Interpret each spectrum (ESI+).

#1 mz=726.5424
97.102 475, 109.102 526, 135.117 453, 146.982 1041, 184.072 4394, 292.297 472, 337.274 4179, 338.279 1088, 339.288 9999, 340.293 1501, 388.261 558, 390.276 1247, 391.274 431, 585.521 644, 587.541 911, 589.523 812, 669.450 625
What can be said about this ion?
The ion is C41H77NO7P+. Observed at 10.3 min.

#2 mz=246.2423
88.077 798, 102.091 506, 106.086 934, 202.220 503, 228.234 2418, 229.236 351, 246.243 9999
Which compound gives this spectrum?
The ion is C14H32NO2+. Observed at 5.0 min.

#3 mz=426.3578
85.030 8564 "C4H5O2+", 144.102 1473 "C7H14NO2+", 247.244 449, 367.284 1132 "C22H39O4+ loss of C3H9N", 426.359 9999 "C25H48NO4+ precursor"
Best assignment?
The ion is C25H48NO4+. A better scan would help confirm this. Observed at 7.6 min.

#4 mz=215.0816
103.054 749 "C8H7+ loss of C4H4N2O2", 115.056 474, 128.048 613, 130.066 516 "C9H8N+ loss of C3H3NO2", 142.062 438, 145.074 749, 146.057 597, 159.093 2252, 169.076 9999 "C11H9N2+ loss of CH2O2", 170.083 1798, 171.092 1262 "C11H11N2+ loss of CO2", 185.072 5834 "C11H9N2O+ loss of CH2O", 186.077 766, 187.087 4733 "C11H11N2O+ loss of CO", 197.071 837 "C12H9N2O+ loss of H2O", 215.082 4741 "C12H11N2O2+ precursor"
Identity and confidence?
Likely formula C12H10N2O2 ([M+H]+, ion C12H11N2O2+). Observed at 4.0 min.
Possible structures for C12H10N2O2 [M+H]+ (probability): 4-methyl-2,2'-bipyridine-4'-carboxylic acid, Cc1ccnc(-c2cc(C(=O)O)ccn2)c1 0.28 | not listed 0.72

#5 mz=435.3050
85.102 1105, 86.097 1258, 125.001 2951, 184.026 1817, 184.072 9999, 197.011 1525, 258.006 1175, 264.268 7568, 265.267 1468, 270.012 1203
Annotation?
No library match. No confident formula. Fragments with one fitting formula: 86.097 C5H12N+, 85.102 C6H13+. Observed at 9.9 min.

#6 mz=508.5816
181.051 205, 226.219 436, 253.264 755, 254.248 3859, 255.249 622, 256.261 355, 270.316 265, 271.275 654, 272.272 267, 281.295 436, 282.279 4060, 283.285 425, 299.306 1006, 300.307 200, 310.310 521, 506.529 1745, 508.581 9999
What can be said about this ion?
The ion is C35H74N+. A better scan would help confirm this. Much of the strong signal is not assigned to this ion. Observed at 11.2 min.

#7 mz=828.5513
86.098 765 "C5H12N+", 146.982 4516 "C2H5NaO4P+", 184.073 9999, 185.076 531, 513.238 545 "C27H39NaO6P+", 623.506 1835 "C41H67O4+", 624.508 1053 "C35H72NNaO4P+", 645.486 8656, 646.488 3635, 647.491 801, 769.478 6938 "C43H71NaO8P+ loss of C3H9N", 770.481 3606, 771.485 1161, 828.551 9066 "C46H80NNaO8P+ precursor"
Which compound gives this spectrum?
Tentative composition C46H80NNaO8P+. Observed at 9.6 min.

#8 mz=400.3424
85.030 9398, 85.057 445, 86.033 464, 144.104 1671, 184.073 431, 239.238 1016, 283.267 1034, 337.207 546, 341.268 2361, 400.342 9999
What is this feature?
The ion is C23H46NO4+. A better scan would help confirm this. Observed at 7.4 min.

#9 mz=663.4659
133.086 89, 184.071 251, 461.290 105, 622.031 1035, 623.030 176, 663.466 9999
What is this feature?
Tentative composition C33H68NaO11+. This ion alone may not settle the call. Observed at 8.1 min.

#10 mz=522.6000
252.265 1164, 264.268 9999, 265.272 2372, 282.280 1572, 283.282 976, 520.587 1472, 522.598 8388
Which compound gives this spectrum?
Tentative composition C36H76N+. A better scan would help confirm this. Observed at 11.4 min.

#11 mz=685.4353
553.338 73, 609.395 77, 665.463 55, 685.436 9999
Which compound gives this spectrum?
Tentative composition C42H63NaO4P+. This ion alone may not settle the call. Observed at 11.8 min.

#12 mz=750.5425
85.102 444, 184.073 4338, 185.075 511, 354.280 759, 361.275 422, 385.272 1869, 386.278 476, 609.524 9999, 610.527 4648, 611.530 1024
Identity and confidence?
The ion is C43H77NO7P+. Observed at 9.4 min.

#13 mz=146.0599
77.042 222, 90.046 204 "C7H6+•", 91.055 920 "C7H7+ loss of C2HNO", 95.050 319, 103.052 200, 104.050 799 "C7H6N+ loss of C2H2O", 105.046 1346, 117.056 1021, 118.065 1001 "C8H8N+ loss of CO", 128.049 851 "C9H6N+ loss of H2O", 129.051 301, 146.060 9999 "C9H8NO+ precursor"
Best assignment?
The ion is C9H8NO+. May be an in-source fragment. Observed at 0.5 min.

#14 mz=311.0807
92.050 2074 "C6H6N+ (piece *c1ccc(N)cc1)", 108.045 3862 "C6H6NO+", 127.050 424 "C5H7N2O2+ loss of C7H8N2O2S", 141.052 416, 154.061 1130 "C6H8N3O2+ (piece *Nc1cc(OC)nc(OC)n1)", 155.069 777, 156.011 3894 "C6H6NO2S+ (piece *S(=O)(=O)c1ccc(N)cc1)", 156.077 9999 "C6H10N3O2+ (piece *Nc1cc(OC)nc(OC)n1)", 157.080 659, 173.058 885, 218.023 778 "C6H8N3O4S+ (piece *S(=O)(=O)Nc1cc(OC)nc(OC)n1)", 245.103 1142 "C12H13N4O2+ loss of H2O2S", 311.081 1658 "C12H15N4O4S+ precursor"
Identity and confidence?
Likely Sulfadimethoxine, COc1cc(NS(=O)(=O)c2ccc(N)cc2)nc(OC)n1 (C12H14N4O4S, [M+H]+). Observed at 4.4 min.
Possible structures for C12H14N4O4S [M+H]+ (probability): Sulfadimethoxine, COc1cc(NS(=O)(=O)c2ccc(N)cc2)nc(OC)n1 0.79 | sulphamoprine, COc1cc(OC)nc(NS(=O)(=O)c2ccc(N)cc2)n1 0.09 | Sulfadoxine, COc1ncnc(NS(=O)(=O)c2ccc(N)cc2)c1OC 0.05 | not listed 0.07

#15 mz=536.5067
250.252 1200, 262.253 9999 "C18H32N+", 263.257 1647, 264.267 636, 280.263 2347 "C18H34NO+", 282.279 1882 "C18H36NO+", 283.284 682, 299.308 454
Which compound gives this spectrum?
Tentatively the lipid Cer 34:2;O2 (C34H65NO3, [M+H]+). Observed at 10.9 min.

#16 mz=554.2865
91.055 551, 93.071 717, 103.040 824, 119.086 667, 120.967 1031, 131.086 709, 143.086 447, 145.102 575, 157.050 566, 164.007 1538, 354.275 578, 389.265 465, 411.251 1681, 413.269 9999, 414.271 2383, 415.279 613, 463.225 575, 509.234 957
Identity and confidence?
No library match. No confident formula. Losses from the precursor: C2H8NO4P to 413.269. Fragments with one fitting formula: 157.050 C7H9O4+, 145.102 C11H13+, 131.086 C10H11+, 119.086 C9H11+, 91.055 C7H7+. Observed at 7.0 min.

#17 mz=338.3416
81.072 3601, 83.087 9613 "C6H11+", 95.086 5361 "C7H11+", 97.101 8852 "C7H13+", 100.077 7231 "C5H10NO+", 107.085 5507 "C8H11+", 109.102 5004 "C8H13+", 111.081 4729 "C7H11O+", 111.117 4013 "C8H15+", 114.091 5063 "C6H12NO+", 121.102 6640 "C9H13+", 125.096 5200 "C8H13O+", 128.107 5009 "C7H14NO+", 135.117 9999 "C10H15+", 149.132 7441 "C11H17+ loss of C11H27NO", 303.305 4096 "C22H39+ loss of H2O + NH3", 321.314 4646, 338.341 8310 "C22H44NO+ precursor"
What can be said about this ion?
Likely formula C22H43NO ([M+H]+, ion C22H44NO+). Observed at 9.7 min.

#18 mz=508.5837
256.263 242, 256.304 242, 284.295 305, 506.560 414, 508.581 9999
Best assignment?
Tentative composition C35H74N+. A better scan would help confirm this. Observed at 11.7 min.

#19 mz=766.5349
131.084 664, 147.113 406, 184.074 5405 "C5H15NO4P+", 185.078 417, 282.279 519 "C18H36NO+", 341.305 2585 "C21H41O3+", 342.307 788, 578.522 1171, 579.530 590, 623.504 1313, 624.513 431 "C37H71NO4P+ loss of C6H6O4", 625.519 9999, 626.522 4736, 627.520 1192, 629.551 468 "C41H73O4+ loss of C2H4NO4P"
Identity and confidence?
The ion is C43H77NO8P+. Observed at 9.4 min.

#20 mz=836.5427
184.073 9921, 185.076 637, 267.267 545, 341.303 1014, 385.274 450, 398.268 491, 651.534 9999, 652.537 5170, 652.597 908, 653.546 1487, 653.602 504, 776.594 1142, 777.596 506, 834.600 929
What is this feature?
The ion is C46H79NO10P+. Observed at 10.4 min.

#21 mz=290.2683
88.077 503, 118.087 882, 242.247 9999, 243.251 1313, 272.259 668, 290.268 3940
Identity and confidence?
The ion is C16H36NO3+. Observed at 5.8 min.

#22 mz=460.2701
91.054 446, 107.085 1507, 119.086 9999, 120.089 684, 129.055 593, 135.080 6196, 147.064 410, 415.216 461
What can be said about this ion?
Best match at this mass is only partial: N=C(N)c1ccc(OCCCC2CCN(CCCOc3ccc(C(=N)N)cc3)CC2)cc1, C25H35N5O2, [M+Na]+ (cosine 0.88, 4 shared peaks). No confident formula. Fragments with one fitting formula: 135.080 C9H11O+, 129.055 C6H9O3+, 119.086 C9H11+. Observed at 6.3 min.

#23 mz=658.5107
89.061 4284 "C4H9O2+", 133.086 9999 "C6H13O3+", 177.111 4204, 221.136 1485, 265.168 911, 327.205 854, 415.256 920 "C18H39O10+", 459.278 6069, 460.288 1232, 658.516 1034 "C33H72NO11+ precursor"
Identity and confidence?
Likely formula C33H68O11 ([M+NH4]+, ion C33H72NO11+). A better scan would help confirm this. Observed at 8.1 min.
Possible structures for C33H68O11 [M+NH4]+ (probability): CCCCCCCCCCCC(C)OCCOCCOCCOCCOCCOCCOCCOCCOCCOCCO 0.13 | C13-Alcohol-10-ethoxylate, CCCCCCCCCCCCCOCCOCCOCCOCCOCCOCCOCCOCCOCCOCCO 0.08 | not listed 0.79

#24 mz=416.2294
115.041 1124 "C8H5N+•", 123.119 1211, 159.065 1854 "C7H11O4+", 216.123 9999 "C10H18NO4+", 217.124 955, 242.138 524 "C12H20NO4+ loss of C8H14O4", 416.227 1629 "C20H34NO8+ precursor"
Which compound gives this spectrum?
Likely formula C20H33NO8 ([M+H]+, ion C20H34NO8+). Observed at 3.4 min.
Possible structures for C20H33NO8 [M+H]+ (probability): COC(=O)CCC(=O)OCCN1C(C)(C)CC(OC(=O)CCC(=O)O)CC1(C)C (in silico) 0.13 | not listed 0.87

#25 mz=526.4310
89.061 5991, 107.071 796 "C4H11O3+", 133.085 9999, 177.113 4633, 178.116 860, 239.145 914, 327.202 8442 "C14H31O8+ loss of C13H29N", 328.201 1503, 349.178 751
Best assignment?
Likely formula C27H56O8 ([M+NH4]+, ion C27H60NO8+). Class: Organooxygen compounds. A better scan would help confirm this. Observed at 8.1 min.
Possible structures for C27H56O8 [M+NH4]+ (probability): CCCCCCCCCCCCCOCCOCCOCCOCCOCCOCCOCCO 0.13 | CC(C)CCCCCCCCCCOCCOCCOCCOCCOCCOCCOCCO 0.11 | not listed 0.76

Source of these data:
Source given for the study: food metagenome
Mass spectrometer: maXis
Study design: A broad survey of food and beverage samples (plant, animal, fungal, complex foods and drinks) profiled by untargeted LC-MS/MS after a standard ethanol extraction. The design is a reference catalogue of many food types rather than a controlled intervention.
Setting: solid material, frozen
Material: Rat
Extract: ethanol-water (19:1)
Method: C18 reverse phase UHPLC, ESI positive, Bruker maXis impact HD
Dataset: GFOP - Food - Beverage - Data set 1
MassIVE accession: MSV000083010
